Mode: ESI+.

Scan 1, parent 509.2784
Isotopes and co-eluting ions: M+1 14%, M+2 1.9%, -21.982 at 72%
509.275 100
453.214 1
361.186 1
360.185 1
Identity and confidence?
Tentative composition C29H40NaO6+. What was isolated is the M+2 isotope of that ion. Retention 258 s. CE 27.

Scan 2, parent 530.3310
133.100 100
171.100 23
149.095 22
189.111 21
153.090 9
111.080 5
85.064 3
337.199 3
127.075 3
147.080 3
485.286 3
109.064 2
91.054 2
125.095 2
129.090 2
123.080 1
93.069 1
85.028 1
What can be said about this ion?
Low-mass fragments fit 171.100 C9H15O3+, 149.095 C10H13O+, 133.100 C10H13+. Formula candidates: C27H48NO9+ (97% of fragment height). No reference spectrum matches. The spectrum may be mixed. Retention 244 s. CE 27.

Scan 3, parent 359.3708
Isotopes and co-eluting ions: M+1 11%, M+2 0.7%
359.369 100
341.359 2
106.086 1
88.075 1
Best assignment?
Ion formula C22H48NO2+; adduct and structure open. What was isolated is the M+1 isotope of that ion. Retention 269 s. CE 27.

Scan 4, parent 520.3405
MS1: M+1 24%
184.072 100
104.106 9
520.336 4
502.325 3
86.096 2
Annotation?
Likely formula C26H50NO7P ([M+H]+, ion C26H51NO7P+). Likely class: Glycerophospholipids. (p = 0.96). Retention 263 s. CE 27.
Peak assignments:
  m/z 520.336 C26H51NO7P+ precursor
  m/z 184.072 C5H15NO4P+
  m/z 104.106 C5H14NO+

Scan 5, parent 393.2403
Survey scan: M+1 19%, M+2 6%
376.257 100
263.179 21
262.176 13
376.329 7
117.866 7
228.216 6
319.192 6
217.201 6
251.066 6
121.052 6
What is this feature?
Ion formula C21H38KO4+; adduct and structure open. This ion alone may not settle the call. Some main peaks are unassigned, so the spectrum may be mixed. Retention 261 s. CE 27.

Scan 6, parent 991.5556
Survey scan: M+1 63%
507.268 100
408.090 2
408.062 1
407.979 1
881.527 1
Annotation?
Tentatively CCCc1ccc(C2OC(C(O)CO)C3OC(c4ccc(CCC)cc4)OC(CCC)C3O2)cc1 (C29H40O6, [2M+Na]+). This ion alone may not settle the call. (p = 0.68). Retention 256 s. CE 27.
Peak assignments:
  m/z 507.268 C29H40NaO6+

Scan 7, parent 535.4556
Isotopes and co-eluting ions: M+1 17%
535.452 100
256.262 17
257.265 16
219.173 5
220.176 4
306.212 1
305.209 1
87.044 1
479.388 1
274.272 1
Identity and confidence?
Tentative composition C33H60NO4+. Likely class: Fatty Acyls. What was isolated is the M+1 isotope of that ion. (p = 0.85). Retention 265 s. CE 27.

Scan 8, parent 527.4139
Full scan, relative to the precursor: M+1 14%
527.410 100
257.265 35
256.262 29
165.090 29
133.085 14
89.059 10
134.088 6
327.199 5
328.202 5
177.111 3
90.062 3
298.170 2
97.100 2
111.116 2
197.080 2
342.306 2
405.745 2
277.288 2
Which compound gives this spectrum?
Low-mass fragments fit 133.085 C6H13O3+, 111.116 C8H15+, 97.100 C7H13+, 89.059 C4H9O2+. Formula: undetermined. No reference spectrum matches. Retention 247 s. CE 27.

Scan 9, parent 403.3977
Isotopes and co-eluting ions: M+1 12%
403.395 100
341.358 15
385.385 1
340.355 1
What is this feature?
Ion formula C24H52NO3+; adduct and structure open. What was isolated is the M+1 isotope of that ion. Retention 259 s. CE 27.

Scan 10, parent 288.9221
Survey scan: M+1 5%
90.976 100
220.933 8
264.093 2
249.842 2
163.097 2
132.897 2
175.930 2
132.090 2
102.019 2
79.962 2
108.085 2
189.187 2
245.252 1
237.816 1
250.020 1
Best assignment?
Likely inorganic or metal-containing ion. (p = 0.65). Retention 268 s. CE 27.

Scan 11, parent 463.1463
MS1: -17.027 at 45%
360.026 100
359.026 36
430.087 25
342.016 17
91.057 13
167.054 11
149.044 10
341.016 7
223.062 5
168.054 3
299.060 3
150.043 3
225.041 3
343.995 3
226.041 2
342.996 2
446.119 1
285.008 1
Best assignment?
Likely siloxane background ion. (p = 0.95). Retention 256 s. CE 27.

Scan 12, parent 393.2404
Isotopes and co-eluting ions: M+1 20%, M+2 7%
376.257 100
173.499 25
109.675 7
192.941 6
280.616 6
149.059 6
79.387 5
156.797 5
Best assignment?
Ion formula C21H38KO4+; adduct and structure open. This ion alone may not settle the call. Some main peaks are unassigned, so the spectrum may be mixed. Retention 268 s. CE 27.

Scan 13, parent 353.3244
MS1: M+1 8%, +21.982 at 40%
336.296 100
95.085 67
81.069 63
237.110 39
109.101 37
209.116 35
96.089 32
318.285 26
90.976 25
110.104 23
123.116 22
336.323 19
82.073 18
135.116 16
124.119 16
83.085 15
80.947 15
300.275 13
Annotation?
Ion formula C22H42NO2+; adduct and structure open. What was isolated is the M+1 isotope of that ion. Retention 261 s. CE 27.

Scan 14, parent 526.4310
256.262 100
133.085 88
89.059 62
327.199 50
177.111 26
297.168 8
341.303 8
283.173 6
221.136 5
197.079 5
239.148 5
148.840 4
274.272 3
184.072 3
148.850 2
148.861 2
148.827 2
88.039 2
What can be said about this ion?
Tentative composition C27H60NO8+. Likely class: Organooxygen compounds. (p = 0.75) The spectrum may be mixed. Retention 251 s. CE 27.
Peak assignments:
  m/z 327.199 C14H31O8+
  m/z 283.173 C12H27O7+
  m/z 256.262 C16H34NO+
  m/z 239.148 C10H23O6+
  m/z 197.079 C10H13O4+

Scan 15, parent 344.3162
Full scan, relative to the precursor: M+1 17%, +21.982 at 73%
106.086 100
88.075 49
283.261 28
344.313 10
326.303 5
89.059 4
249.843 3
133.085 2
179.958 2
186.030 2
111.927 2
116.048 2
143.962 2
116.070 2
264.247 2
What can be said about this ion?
Likely N,N-bis(2-hydroxyethyl)hexadecanamide, CCCCCCCCCCCCCCCC(=O)N(CCO)CCO or a close isomer (C20H41NO3, [M+H]+). Likely class: Fatty Acyls. (p = 0.78). Retention 269 s. CE 27.
Peak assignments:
  m/z 344.313 C20H42NO3+ precursor
  m/z 326.303 C20H40NO2+
  m/z 283.261 C18H35O2+
  m/z 106.086 C4H12NO2+
  m/z 88.075 C4H10NO+
Structure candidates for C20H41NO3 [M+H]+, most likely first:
  N,N-bis(2-hydroxyethyl)hexadecanamide, CCCCCCCCCCCCCCCC(=O)N(CCO)CCO, p=0.78
  none of these, p=0.22

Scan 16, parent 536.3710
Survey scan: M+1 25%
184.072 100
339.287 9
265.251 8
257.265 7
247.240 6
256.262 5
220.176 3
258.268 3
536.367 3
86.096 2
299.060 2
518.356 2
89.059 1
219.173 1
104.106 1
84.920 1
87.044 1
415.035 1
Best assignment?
Likely formula C27H54NO7P ([M+H]+, ion C27H55NO7P+). (p = 0.94). Retention 262 s. CE 27.
Peak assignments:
  m/z 536.367 C27H55NO7P+ precursor
  m/z 339.287 C21H39O3+
  m/z 265.251 C18H33O+
  m/z 256.262 C16H34NO+
  m/z 247.240 C18H31+
  m/z 184.072 C5H15NO4P+

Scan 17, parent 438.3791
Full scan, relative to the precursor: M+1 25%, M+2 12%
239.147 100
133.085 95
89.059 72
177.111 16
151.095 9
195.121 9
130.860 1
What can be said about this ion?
Likely formula C23H48O6 ([M+NH4]+, ion C23H52NO6+). Likely class: Organooxygen compounds. (p = 0.89). Retention 270 s. CE 27.
Peak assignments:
  m/z 239.147 C10H23O6+
  m/z 195.121 C8H19O5+
  m/z 151.095 C6H15O4+
Structure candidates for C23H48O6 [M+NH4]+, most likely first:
  2-[2-[2-[2-(2-tridecoxyethoxy)ethoxy]ethoxy]ethoxy]ethanol, CCCCCCCCCCCCCOCCOCCOCCOCCOCCO, p=0.20
  CCCCCCCCCCCC(C)OCCOCCOCCOCCOCCO (in silico), p=0.11
  none of these, p=0.69

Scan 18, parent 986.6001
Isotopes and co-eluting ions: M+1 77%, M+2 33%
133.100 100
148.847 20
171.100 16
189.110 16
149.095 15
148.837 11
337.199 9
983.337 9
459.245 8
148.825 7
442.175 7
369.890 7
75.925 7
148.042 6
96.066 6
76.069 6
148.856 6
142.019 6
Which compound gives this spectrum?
Likely CCCc1ccc(C2OC(C(O)CO)C3OC(c4ccc(CCC)cc4)OC(CCC)C3O2)cc1 (C29H40O6, [2M+NH4]+). This ion alone may not settle the call. (p = 0.72). Retention 247 s. CE 27.
Peak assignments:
  m/z 337.199 C19H29O5+
  m/z 189.110 C9H17O4+
  m/z 171.100 C9H15O3+
  m/z 149.095 C10H13O+
  m/z 133.100 C10H13+

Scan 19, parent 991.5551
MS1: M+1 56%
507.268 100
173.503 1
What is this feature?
Likely CCCc1ccc(C2OC(C(O)CO)C3OC(c4ccc(CCC)cc4)OC(CCC)C3O2)cc1 (C29H40O6, [2M+Na]+). This ion alone may not settle the call. (p = 0.72). Retention 248 s. CE 27.
Peak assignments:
  m/z 507.268 C29H40NaO6+

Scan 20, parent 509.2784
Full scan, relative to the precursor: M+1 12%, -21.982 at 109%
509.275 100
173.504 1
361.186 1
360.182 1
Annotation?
Tentative composition C29H43NaO4P+. This ion alone may not settle the call. Retention 250 s. CE 27.

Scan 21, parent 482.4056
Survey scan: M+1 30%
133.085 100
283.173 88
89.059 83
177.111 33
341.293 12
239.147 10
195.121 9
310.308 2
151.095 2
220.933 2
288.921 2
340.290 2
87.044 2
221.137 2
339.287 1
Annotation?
Likely formula C25H52O7 ([M+NH4]+, ion C25H56NO7+). Likely class: Organooxygen compounds. (p = 0.88). Retention 262 s. CE 27.
Peak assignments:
  m/z 283.173 C12H27O7+
  m/z 239.147 C10H23O6+
  m/z 195.121 C8H19O5+
Structure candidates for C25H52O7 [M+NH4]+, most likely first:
  CCCCCCCCCCCCCOCCOCCOCCOCCOCCOCCO, p=0.27
  CCCCCCCCCCCC(C)OCCOCCOCCOCCOCCOCCO (in silico), p=0.08
  none of these, p=0.65

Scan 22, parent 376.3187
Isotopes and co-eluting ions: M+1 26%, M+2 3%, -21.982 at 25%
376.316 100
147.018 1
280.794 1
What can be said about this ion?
Ion formula C22H43NNaO2+; adduct and structure open. This ion alone may not settle the call. Retention 245 s. CE 27.

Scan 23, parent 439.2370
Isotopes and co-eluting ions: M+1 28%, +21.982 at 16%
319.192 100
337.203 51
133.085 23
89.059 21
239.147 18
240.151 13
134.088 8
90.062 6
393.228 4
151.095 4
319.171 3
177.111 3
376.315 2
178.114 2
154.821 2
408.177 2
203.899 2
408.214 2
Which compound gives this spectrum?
Low-mass fragments fit 133.085 C6H13O3+, 89.059 C4H9O2+. Formula: undetermined. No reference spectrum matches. Retention 267 s. CE 27.

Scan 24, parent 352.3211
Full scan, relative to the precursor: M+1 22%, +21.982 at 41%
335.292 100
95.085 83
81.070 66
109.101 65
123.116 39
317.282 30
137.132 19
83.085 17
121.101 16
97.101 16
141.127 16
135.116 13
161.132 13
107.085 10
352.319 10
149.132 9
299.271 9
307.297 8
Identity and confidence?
Tentatively the lipid FA 22:3 (C22H38O2, [M+NH4]+). (p = 0.55). Retention 260 s. CE 27.
Peak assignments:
  m/z 352.319 C22H42NO2+ precursor
  m/z 335.292 C22H39O2+
  m/z 317.282 C22H37O+
  m/z 307.297 C21H39O+
  m/z 299.271 C22H35+
  m/z 161.132 C12H17+
  m/z 149.132 C11H17+
  m/z 141.127 C9H17O+
  m/z 137.132 C10H17+
  m/z 135.116 C10H15+
  m/z 123.116 C9H15+
  m/z 121.101 C9H13+
  m/z 109.101 C8H13+
  m/z 107.085 C8H11+
  m/z 97.101 C7H13+
  m/z 95.085 C7H11+
  m/z 83.085 C6H11+
  m/z 81.070 C6H9+

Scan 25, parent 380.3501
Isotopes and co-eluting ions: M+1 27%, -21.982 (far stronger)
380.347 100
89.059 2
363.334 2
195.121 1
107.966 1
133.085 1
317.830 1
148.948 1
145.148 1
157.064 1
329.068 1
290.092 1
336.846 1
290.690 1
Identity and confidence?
Ion formula C22H47NNaO2+; adduct and structure open. This ion alone may not settle the call. Retention 265 s. CE 27.

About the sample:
Organism or sample type: Helicoverpa armigera
MS platform: Thermo Fusion Tribrid Orbitrap
Study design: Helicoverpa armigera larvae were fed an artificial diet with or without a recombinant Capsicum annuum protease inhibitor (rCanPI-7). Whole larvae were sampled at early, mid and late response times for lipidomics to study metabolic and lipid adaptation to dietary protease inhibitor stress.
Sample metadata: material: whole larvae; time: early response (0.5-6 h); medium: artificial diet; treatment: artificial diet with rCanPI-7 protease inhibitor; method: positive mode
Project: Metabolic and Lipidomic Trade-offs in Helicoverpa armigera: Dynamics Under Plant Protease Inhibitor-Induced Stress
